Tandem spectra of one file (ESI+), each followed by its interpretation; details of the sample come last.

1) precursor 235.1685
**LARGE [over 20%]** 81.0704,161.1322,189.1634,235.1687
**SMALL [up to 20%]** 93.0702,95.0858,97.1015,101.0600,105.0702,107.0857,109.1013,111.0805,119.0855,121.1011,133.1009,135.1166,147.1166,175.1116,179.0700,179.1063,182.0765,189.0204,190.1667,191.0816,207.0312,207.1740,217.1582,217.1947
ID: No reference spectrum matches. No confident formula. By mass alone: 161.1322 C12H17+, 147.1166 C11H15+, 135.1166 C10H15+, 133.1009 C10H13+, 121.1011 C9H13+, 119.0855 C9H11+, 111.0805 C7H11O+, 109.1013 C8H13+, 107.0857 C8H11+, 105.0702 C8H9+, 101.0600 C5H9O2+, 97.1015 C7H13+, 95.0858 C7H11+, 93.0702 C7H9+. Retention 43.6 min.

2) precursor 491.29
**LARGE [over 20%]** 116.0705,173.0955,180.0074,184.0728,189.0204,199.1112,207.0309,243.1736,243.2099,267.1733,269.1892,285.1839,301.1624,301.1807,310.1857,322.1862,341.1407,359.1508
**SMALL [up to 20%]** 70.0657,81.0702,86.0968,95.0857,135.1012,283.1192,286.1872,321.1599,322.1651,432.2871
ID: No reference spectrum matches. No confident formula. By mass alone: 173.0955 C12H13O+, 135.1012 C6H15O3+, 116.0705 C5H10NO2+, 95.0857 C7H11+, 81.0702 C6H9+. Retention 43.7 min.

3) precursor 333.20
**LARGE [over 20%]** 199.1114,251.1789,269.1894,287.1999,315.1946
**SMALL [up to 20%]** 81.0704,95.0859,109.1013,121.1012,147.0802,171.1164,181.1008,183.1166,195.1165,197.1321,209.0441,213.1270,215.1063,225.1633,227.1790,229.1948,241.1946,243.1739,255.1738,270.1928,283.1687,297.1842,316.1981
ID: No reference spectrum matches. No confident formula. By mass alone: 171.1164 C13H15+, 121.1012 C9H13+, 109.1013 C8H13+, 95.0859 C7H11+. Retention 43.7 min.

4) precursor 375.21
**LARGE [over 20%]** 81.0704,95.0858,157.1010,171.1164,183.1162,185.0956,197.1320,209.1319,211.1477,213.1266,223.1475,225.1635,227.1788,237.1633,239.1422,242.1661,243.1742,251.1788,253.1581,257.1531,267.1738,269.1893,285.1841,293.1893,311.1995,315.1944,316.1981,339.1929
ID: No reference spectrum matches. No confident formula. By mass alone: 171.1164 C13H15+, 157.1010 C12H13+, 95.0858 C7H11+. Retention 43.7 min.

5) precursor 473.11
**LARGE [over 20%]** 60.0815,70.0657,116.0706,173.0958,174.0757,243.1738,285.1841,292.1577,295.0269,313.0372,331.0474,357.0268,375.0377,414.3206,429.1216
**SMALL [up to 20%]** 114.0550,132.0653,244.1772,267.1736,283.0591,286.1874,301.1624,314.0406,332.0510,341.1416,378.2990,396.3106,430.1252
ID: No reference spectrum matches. No confident formula. By mass alone: 174.0757 C7H12NO4+, 132.0653 C5H10NO3+, 116.0706 C5H10NO2+, 114.0550 C5H8NO2+. Retention 43.8 min.

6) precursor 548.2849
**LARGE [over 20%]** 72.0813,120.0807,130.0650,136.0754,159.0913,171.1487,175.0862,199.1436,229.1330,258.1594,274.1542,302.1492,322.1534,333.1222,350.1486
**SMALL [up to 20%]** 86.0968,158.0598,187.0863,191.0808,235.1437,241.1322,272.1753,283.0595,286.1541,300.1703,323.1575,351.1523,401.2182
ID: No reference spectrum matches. No confident formula. By mass alone: 171.1487 C9H19N2O+, 159.0913 C10H11N2+, 136.0754 C8H10NO+, 130.0650 C9H8N+, 120.0807 C8H10N+, 86.0968 C5H12N+. Retention 43.8 min.

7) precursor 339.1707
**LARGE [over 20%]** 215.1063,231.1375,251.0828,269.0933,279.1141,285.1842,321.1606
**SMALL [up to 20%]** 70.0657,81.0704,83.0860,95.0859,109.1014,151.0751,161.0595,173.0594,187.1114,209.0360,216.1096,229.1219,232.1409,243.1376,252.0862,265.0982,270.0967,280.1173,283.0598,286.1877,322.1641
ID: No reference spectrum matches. No confident formula. By mass alone: 151.0751 C9H11O2+, 95.0859 C7H11+. Retention 43.8 min.

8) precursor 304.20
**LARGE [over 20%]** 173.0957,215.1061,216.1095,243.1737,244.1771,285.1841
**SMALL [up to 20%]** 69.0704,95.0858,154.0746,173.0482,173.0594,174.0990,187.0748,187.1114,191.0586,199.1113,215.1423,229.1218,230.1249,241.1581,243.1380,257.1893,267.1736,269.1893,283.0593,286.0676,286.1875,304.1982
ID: Ion formula probably C19H27O3+. The selected precursor is its M+1 isotope peak. Estimated probability 0.70. Retention 43.8 min.

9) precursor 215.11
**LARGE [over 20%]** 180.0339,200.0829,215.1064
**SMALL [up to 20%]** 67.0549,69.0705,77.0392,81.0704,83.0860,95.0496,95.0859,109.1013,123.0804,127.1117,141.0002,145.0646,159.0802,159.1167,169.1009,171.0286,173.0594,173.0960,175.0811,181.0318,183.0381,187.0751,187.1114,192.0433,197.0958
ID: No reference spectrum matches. No confident formula. By mass alone: 127.1117 C8H15O+, 123.0804 C8H11O+, 109.1013 C8H13+, 95.0859 C7H11+. Retention 43.8 min.

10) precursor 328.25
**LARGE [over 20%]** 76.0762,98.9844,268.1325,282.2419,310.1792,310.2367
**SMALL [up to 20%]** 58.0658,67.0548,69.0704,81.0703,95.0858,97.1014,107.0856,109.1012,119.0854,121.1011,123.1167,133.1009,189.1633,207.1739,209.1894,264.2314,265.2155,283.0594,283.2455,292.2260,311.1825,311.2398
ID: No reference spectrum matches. No confident formula. By mass alone: 123.1167 C9H15+, 121.1011 C9H13+, 119.0854 C9H11+, 109.1012 C8H13+, 107.0856 C8H11+, 97.1014 C7H13+, 95.0858 C7H11+. Retention 43.8 min.

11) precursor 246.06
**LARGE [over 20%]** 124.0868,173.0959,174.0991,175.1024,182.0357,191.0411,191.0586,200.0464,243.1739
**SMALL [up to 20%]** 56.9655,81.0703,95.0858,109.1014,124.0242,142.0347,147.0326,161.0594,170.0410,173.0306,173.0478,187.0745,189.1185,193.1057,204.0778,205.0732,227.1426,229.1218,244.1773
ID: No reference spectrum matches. No confident formula. Retention 43.9 min.

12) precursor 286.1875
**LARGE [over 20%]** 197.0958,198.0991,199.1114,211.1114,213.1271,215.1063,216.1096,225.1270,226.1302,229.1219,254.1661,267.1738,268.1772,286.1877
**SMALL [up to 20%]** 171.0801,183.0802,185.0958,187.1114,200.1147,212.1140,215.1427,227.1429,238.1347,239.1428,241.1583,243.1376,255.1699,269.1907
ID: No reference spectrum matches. No confident formula. Retention 43.9 min.

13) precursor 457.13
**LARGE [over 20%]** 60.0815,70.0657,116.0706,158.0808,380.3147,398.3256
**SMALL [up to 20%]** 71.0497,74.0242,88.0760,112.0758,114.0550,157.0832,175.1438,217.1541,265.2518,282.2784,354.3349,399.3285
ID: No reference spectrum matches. No confident formula. By mass alone: 158.0808 C7H12NO3+, 116.0706 C5H10NO2+, 88.0760 C4H10NO+. Retention 43.9 min.

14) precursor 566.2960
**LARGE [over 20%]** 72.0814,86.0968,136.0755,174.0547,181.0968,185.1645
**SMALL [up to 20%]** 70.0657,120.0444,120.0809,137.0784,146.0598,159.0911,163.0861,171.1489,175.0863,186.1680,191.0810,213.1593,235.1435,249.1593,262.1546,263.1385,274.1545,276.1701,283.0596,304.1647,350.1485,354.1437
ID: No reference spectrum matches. No confident formula. By mass alone: 171.1489 C9H19N2O+, 163.0861 C9H11N2O+, 159.0911 C10H11N2+, 136.0755 C8H10NO+, 120.0809 C8H10N+. Retention 43.9 min.

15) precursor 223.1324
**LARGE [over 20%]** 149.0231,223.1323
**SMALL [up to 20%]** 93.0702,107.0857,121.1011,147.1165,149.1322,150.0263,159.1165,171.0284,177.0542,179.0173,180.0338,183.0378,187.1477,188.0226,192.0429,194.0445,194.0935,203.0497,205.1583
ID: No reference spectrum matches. No confident formula. By mass alone: 149.1322 C11H17+, 147.1165 C11H15+. Retention 43.9 min.

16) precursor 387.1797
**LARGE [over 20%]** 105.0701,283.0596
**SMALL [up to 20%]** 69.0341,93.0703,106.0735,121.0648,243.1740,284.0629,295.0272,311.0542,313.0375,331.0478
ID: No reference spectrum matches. No confident formula. By mass alone: 121.0648 C8H9O+, 105.0701 C8H9+. Retention 44.0 min.

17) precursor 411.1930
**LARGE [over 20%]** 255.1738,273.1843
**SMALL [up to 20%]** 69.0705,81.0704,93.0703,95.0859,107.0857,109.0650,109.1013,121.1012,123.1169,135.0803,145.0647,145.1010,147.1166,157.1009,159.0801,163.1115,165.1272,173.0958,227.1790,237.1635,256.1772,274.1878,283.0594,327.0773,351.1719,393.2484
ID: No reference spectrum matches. No confident formula. By mass alone: 165.1272 C11H17O+, 163.1115 C11H15O+, 147.1166 C11H15+, 145.1010 C11H13+, 135.0803 C9H11O+, 121.1012 C9H13+, 109.1013 C8H13+, 109.0650 C7H9O+, 95.0859 C7H11+. Retention 44.0 min.

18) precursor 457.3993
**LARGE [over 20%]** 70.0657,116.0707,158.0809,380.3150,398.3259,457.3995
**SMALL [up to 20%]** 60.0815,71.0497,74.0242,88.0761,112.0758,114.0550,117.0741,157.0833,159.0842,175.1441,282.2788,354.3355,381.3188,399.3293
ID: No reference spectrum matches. No confident formula. By mass alone: 158.0809 C7H12NO3+, 116.0707 C5H10NO2+, 112.0758 C6H10NO+. Retention 44.1 min.

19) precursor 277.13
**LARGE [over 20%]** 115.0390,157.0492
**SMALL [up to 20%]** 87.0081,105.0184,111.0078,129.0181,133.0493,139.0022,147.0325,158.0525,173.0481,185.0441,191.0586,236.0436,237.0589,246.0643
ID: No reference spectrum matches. No confident formula. By mass alone: 115.0390 C5H7O3+, 105.0184 C3H5O4+. Retention 44.1 min.

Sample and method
Species: Aspergillus wentii
Acquired on: Q Exactive
Project: FAC-MS A terreus
